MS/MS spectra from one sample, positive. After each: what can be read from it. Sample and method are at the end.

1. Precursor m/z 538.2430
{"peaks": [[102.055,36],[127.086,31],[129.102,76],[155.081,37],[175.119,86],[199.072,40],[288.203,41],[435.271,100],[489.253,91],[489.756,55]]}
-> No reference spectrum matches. No formula scored well. Fragments with one fitting formula: 102.055 C4H8NO2+. RT 2.9 min.

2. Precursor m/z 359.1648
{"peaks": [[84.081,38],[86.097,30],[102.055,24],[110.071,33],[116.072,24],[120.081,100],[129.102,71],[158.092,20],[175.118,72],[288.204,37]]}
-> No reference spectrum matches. No formula scored well. Fragments with one fitting formula: 116.072 C5H10NO2+, 102.055 C4H8NO2+, 86.097 C5H12N+, 84.081 C5H10N+. Often a marker: 86.097 (leucine or isoleucine immonium), 84.081 (lysine or pipecolate immonium); isomers are possible. RT 2.9 min.

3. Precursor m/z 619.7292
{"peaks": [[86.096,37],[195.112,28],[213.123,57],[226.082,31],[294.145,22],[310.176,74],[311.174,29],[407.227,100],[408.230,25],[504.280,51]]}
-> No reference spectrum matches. No formula scored well. Fragments with one fitting formula: 86.096 C5H12N+. Often a marker: 86.096 (leucine or isoleucine immonium); isomers are possible. RT 2.9 min.

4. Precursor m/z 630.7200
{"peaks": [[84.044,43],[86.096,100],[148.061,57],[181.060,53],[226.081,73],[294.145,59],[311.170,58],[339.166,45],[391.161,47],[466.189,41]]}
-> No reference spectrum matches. No formula scored well. Fragments with one fitting formula: 86.096 C5H12N+. Often a marker: 86.096 (leucine or isoleucine immonium); isomers are possible. RT 2.9 min.

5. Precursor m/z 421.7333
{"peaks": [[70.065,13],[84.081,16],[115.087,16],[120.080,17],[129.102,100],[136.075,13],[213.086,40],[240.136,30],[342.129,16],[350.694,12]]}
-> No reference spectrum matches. No formula scored well. Fragments with one fitting formula: 115.087 C5H11N2O+, 84.081 C5H10N+, 70.065 C4H8N+. Often a marker: 84.081 (lysine or pipecolate immonium); isomers are possible. RT 2.9 min.

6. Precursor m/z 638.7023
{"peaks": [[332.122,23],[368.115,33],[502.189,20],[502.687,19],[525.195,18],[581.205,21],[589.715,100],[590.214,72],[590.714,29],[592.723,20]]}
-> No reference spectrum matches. No formula scored well. RT 2.9 min.

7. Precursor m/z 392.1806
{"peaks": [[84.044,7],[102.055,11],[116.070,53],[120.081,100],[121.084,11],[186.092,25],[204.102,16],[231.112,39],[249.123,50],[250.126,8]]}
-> Likely Glu-Phe-Pro, NC(CCC(=O)O)C(=O)NC(Cc1ccccc1)C(=O)N1CCCC1C(=O)O or a close isomer (C19H25N3O6, [M+H]+). RT 3.0 min.
Chance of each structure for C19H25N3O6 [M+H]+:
- 0.74 Glu-Phe-Pro, NC(CCC(=O)O)C(=O)NC(Cc1ccccc1)C(=O)N1CCCC1C(=O)O
- 0.04 Phe-Glu-Pro, NC(Cc1ccccc1)C(=O)NC(CCC(=O)O)C(=O)N1CCCC1C(=O)O
- 0.22 none of these
Peak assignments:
- 249.123: C13H17N2O3+
- 231.112: C13H15N2O2+
- 204.102: C12H14NO2+
- 186.092: C12H12NO+
- 120.081: C8H10N+
- 116.070: C5H10NO2+
- 102.055: C4H8NO2+
- 84.044: C4H6NO+

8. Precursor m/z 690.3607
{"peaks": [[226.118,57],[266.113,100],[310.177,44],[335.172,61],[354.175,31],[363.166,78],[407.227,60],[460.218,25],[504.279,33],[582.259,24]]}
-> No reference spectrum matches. Ranked ion formulas (unconfirmed): C35H52N3O11+, score 0.16. RT 3.0 min.

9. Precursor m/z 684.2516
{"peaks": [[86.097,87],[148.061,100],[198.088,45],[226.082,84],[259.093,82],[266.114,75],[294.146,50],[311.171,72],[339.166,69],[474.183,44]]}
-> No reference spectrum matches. No formula scored well. Fragments with one fitting formula: 86.097 C5H12N+. Often a marker: 86.097 (leucine or isoleucine immonium); isomers are possible. RT 3.0 min.

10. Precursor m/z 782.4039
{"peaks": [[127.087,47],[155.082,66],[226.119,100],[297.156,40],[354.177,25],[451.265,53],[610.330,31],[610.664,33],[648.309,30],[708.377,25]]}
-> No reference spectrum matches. No formula scored well. RT 3.0 min.

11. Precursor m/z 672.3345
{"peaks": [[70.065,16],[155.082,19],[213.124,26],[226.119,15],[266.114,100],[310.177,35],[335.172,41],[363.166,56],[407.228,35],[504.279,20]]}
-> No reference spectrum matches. No formula scored well. Fragments with one fitting formula: 70.065 C4H8N+. Often a marker: 70.065 (proline immonium); isomers are possible. RT 3.0 min.

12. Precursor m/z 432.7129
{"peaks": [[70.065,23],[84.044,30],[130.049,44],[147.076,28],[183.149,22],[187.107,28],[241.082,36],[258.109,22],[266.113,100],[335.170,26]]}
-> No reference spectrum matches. No formula scored well. Fragments with one fitting formula: 70.065 C4H8N+. Often a marker: 70.065 (proline immonium); isomers are possible. RT 3.0 min.

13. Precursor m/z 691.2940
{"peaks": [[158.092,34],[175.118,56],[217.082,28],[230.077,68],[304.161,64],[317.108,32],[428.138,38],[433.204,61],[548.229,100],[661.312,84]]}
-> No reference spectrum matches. No formula scored well. RT 3.0 min.

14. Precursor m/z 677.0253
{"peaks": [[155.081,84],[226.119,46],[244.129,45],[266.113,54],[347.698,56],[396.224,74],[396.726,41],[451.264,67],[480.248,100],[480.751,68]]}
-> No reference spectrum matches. No formula scored well. RT 3.0 min.

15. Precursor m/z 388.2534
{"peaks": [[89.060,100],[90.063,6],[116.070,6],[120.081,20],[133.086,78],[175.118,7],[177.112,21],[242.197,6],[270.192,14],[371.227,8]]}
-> Ion formula C16H38NO9+; adduct and structure open. Likely class: Organooxygen compounds. A better scan would help confirm this. RT 3.1 min.
Peak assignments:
- 371.227: C16H35O9+ (NH3 lost)
- 177.112: C8H17O4+
- 133.086: C6H13O3+
- 89.060: C4H9O2+

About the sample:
Species: Homo sapiens
MS platform: maXis
Sample metadata: extract: methanol; material: saliva; method: Vials; treatment: after tooth brushing; time: time point 9
Data set: SEED - Saliva Metabolomics
Tags: SEED, Saliva
